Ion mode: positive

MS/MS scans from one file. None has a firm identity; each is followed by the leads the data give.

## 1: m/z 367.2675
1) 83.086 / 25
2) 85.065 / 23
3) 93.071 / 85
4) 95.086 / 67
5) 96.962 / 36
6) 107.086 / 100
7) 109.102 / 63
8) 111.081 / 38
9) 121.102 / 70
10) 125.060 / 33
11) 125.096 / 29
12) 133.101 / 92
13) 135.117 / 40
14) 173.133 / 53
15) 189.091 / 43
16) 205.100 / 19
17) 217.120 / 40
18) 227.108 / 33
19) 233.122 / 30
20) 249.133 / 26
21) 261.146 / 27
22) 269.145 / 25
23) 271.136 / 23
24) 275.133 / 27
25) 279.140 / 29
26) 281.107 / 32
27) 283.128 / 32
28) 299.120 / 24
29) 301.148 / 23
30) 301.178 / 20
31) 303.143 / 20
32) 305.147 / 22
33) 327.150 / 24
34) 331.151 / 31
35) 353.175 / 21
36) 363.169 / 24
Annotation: Small ions: 135.117 C10H15+, 133.101 C10H13+, 121.102 C9H13+, 111.081 C7H11O+, 109.102 C8H13+, 107.086 C8H11+, 95.086 C7H11+, 93.071 C7H9+, 85.065 C5H9O+, 83.086 C6H11+.

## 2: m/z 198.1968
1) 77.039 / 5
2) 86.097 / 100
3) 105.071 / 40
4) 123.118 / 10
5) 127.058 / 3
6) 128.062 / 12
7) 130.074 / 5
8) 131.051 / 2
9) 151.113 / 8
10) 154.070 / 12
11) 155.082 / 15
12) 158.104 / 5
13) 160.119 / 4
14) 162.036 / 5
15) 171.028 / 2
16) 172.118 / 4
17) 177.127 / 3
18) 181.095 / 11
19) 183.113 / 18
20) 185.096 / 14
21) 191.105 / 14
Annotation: Best ion formula, uncertain: C11H24N3+. Confidence 0.51.
Peaks:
77.039 = C6H5+
86.097 = C5H12N+
105.071 = C8H9+
123.118 = C9H15+

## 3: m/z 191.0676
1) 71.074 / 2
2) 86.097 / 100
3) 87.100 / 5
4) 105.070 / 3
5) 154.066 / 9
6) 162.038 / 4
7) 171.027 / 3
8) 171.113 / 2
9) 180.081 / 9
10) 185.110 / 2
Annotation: Candidate ion formulas, none certain: C7H15N2S2+ 0.28.

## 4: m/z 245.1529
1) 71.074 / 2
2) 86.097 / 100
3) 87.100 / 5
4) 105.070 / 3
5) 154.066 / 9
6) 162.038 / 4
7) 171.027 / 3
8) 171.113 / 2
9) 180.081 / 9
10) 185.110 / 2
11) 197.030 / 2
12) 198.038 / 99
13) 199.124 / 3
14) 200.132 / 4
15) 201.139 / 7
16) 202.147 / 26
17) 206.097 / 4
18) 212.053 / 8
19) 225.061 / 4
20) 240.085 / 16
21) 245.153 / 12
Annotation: Neutral losses: HNCO to 202.147. Small ions: 86.097 C5H12N+.

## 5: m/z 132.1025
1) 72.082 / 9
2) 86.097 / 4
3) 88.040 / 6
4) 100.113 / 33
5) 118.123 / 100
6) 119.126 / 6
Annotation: The ion is C6H14NO2+. Some main peaks are unassigned, so the spectrum may be mixed.

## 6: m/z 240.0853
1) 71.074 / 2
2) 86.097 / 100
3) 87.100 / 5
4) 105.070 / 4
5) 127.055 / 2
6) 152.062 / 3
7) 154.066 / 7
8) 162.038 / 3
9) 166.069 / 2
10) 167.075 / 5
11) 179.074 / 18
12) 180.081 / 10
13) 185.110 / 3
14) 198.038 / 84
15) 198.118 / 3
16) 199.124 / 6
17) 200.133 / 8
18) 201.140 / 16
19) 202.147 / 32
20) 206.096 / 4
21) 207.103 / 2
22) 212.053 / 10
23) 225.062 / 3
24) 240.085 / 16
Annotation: Neutral losses: C3H6 to 198.038. Small ions: 86.097 C5H12N+.

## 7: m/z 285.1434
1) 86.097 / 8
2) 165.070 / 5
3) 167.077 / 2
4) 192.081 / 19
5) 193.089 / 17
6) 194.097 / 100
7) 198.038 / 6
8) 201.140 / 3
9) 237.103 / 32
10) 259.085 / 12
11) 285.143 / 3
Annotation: Best ion formula, uncertain: C17H21N2S+. Confidence 0.79.
Peaks:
86.097 = C5H12N+
165.070 = C13H9+
192.081 = C14H10N+
193.089 = C14H11N+•
194.097 = C14H12N+
198.038 = C12H8NS+
285.143 = C17H21N2S+ (precursor)

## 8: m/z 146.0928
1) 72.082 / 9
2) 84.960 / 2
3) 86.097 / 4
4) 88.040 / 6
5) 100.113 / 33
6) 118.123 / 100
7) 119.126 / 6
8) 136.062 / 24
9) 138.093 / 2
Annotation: Best ion formula, uncertain: C5H12N3O2+. Some main peaks are unassigned, so the spectrum may be mixed.

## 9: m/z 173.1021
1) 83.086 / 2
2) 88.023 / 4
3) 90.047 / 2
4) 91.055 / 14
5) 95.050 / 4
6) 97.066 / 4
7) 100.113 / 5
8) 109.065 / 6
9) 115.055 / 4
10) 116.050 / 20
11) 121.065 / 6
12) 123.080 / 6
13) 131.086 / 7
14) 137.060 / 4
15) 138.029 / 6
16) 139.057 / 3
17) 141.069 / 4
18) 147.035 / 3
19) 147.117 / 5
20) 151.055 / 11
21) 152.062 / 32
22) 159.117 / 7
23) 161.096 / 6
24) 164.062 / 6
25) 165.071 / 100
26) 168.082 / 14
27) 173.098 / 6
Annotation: No confident match or formula.

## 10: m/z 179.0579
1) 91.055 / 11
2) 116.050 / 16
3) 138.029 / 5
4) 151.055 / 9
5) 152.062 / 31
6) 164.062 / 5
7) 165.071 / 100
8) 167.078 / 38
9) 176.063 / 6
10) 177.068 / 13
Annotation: Small ions: 116.050 C8H6N+.

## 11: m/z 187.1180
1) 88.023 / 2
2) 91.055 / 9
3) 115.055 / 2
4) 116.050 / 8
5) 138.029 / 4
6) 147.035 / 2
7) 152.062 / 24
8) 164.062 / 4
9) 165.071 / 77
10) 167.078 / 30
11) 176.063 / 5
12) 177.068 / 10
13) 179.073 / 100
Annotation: No annotation.

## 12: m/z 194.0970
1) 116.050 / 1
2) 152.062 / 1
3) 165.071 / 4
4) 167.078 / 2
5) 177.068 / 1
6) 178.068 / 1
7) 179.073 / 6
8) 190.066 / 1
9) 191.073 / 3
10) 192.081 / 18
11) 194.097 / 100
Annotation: Likely formula C14H11N ([M+H]+, ion C14H12N+).

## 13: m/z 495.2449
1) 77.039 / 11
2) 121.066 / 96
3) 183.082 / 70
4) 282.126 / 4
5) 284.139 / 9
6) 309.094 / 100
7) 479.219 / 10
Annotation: Small ions: 121.066 C8H9O+, 77.039 C6H5+.

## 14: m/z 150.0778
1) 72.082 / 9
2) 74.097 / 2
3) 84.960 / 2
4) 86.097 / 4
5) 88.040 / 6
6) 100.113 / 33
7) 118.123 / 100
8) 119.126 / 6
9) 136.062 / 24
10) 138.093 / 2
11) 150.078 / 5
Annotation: Best ion formula, uncertain: C6H8N5+. Some main peaks are unassigned, so the spectrum may be mixed.

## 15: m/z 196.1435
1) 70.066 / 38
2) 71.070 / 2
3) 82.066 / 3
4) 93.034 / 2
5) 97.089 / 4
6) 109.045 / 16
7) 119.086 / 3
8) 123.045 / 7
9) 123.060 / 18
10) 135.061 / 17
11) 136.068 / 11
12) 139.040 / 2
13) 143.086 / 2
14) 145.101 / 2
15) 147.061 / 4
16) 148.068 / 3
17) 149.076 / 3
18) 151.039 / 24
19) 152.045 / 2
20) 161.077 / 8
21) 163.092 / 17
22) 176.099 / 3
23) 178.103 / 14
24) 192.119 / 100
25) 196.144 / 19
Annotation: Small ions: 70.066 C4H8N+.

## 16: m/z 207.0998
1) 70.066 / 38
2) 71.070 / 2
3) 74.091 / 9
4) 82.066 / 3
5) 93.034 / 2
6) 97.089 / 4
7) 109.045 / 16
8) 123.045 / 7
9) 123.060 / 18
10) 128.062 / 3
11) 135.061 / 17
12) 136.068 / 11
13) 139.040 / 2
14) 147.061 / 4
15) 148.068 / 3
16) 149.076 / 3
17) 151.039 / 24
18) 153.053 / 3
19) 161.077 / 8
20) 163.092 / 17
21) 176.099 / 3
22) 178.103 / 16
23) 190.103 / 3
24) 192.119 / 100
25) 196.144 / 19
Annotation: Small ions: 70.066 C4H8N+.
